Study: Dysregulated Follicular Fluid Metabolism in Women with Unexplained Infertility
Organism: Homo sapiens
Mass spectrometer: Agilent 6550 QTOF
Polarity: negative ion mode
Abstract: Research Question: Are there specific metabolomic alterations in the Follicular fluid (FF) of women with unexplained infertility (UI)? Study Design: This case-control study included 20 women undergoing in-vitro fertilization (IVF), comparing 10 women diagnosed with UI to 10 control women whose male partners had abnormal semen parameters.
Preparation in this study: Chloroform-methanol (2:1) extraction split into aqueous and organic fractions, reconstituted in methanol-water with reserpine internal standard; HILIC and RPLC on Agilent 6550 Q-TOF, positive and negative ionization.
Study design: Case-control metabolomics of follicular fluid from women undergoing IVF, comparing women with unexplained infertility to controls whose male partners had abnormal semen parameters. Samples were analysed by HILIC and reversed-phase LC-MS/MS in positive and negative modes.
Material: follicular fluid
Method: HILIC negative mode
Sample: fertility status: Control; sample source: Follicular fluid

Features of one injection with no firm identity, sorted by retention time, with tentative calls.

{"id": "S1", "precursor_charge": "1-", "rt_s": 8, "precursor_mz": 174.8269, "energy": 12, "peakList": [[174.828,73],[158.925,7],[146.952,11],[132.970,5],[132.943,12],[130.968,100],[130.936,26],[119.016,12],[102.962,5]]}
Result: Reads as inorganic or metal-containing ion. This scan alone may not settle the call.

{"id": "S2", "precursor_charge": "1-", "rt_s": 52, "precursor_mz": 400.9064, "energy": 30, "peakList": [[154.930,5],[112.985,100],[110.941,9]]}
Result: Likely salt cluster ion: C6H6O12Na4K-.

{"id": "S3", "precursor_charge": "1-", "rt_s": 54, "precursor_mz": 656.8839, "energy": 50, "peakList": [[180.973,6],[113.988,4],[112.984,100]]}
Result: Reads as inorganic or metal-containing ion.

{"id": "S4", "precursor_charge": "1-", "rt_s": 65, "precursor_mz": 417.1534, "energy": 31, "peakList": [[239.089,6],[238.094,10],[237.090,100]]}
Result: Mass differences fit C6H12O6 to 237.090. Tentative formulas, best first: C23H21N4O4- (92% of fragment height). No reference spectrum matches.

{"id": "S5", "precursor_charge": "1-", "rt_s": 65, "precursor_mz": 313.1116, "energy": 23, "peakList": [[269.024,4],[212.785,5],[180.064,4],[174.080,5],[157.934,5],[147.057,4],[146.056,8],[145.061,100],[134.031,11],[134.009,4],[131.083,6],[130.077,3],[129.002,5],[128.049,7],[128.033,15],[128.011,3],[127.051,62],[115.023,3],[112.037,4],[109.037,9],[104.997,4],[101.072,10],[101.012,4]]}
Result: Tentative composition C12H17N4O6-.
Peak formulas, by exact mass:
  146.056 C4H8N3O3-
  145.061 C5H9N2O3-
  128.049 C9H6N-
  127.051 C5H7N2O2-

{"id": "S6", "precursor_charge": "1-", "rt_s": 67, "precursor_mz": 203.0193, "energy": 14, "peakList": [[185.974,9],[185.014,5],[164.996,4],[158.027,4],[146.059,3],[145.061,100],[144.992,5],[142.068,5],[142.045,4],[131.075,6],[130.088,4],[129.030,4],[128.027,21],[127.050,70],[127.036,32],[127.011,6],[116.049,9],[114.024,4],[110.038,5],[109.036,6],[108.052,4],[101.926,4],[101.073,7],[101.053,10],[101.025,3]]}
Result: No confident formula. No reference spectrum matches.

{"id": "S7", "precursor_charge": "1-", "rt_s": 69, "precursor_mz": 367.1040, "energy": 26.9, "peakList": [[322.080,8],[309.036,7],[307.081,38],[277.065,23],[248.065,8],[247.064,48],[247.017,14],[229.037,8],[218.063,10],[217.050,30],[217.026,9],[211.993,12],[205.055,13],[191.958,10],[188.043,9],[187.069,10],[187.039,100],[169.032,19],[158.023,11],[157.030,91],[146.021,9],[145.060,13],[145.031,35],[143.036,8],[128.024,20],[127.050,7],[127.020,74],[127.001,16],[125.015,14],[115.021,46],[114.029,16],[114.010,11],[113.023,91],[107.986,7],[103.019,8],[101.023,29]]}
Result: Tentative composition C14H23O9S-.
Peak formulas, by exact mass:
  247.064 C10H15O5S-
  229.037 C6H13O7S-
  187.039 C11H7O3-
  169.032 C8H9O2S-
  145.031 C6H9O2S-
  127.020 C6H7OS-
  115.021 C5H7OS-
  113.023 C5H5O3-
  101.023 C4H5O3-

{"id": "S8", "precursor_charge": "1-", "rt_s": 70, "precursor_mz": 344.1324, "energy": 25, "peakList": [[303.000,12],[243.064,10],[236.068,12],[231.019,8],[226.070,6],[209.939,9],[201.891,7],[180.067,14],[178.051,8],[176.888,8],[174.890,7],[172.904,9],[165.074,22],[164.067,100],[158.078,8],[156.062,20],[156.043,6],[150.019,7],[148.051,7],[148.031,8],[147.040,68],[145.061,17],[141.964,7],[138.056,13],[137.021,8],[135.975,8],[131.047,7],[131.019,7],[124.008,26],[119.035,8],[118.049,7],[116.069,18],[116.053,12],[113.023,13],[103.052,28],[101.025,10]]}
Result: Tentative composition C15H22NO8-.

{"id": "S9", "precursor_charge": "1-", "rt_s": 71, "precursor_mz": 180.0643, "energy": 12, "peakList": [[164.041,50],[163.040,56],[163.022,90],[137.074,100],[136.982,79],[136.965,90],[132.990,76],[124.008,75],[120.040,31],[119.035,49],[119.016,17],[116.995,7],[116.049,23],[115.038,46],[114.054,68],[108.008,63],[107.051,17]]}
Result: Mass differences fit CH2O2 + H2O to 116.049. No confident formula. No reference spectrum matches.

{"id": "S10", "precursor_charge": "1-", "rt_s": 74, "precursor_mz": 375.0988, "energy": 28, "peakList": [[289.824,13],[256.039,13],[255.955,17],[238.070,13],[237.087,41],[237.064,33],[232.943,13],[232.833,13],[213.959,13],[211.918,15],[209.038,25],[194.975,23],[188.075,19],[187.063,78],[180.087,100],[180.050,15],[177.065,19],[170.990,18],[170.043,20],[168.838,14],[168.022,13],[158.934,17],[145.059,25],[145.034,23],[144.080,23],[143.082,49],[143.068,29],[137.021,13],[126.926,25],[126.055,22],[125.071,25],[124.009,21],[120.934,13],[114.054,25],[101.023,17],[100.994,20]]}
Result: No confident formula. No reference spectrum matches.

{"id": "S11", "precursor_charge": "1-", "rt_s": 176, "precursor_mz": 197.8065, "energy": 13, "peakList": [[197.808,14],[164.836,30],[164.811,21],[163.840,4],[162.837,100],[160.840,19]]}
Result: Reads as inorganic or metal-containing ion.

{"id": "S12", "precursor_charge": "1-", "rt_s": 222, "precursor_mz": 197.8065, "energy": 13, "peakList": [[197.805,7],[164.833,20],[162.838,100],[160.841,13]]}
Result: Reads as inorganic or metal-containing ion.

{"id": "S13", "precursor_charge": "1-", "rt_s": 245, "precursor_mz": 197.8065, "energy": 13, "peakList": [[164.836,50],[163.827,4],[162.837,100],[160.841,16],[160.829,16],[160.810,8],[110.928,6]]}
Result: Reads as inorganic or metal-containing ion.

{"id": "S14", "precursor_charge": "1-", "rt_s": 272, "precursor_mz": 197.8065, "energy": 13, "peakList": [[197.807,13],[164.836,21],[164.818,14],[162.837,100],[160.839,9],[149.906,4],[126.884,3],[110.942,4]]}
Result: Reads as inorganic or metal-containing ion.

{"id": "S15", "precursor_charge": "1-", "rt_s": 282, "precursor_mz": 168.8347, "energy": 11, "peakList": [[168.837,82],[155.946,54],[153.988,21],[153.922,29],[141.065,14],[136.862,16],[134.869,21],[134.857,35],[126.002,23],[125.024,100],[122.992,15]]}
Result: No confident formula. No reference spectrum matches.

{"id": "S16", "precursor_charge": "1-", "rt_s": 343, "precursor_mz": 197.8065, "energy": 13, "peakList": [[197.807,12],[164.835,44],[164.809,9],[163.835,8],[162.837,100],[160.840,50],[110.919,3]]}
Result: Reads as inorganic or metal-containing ion.
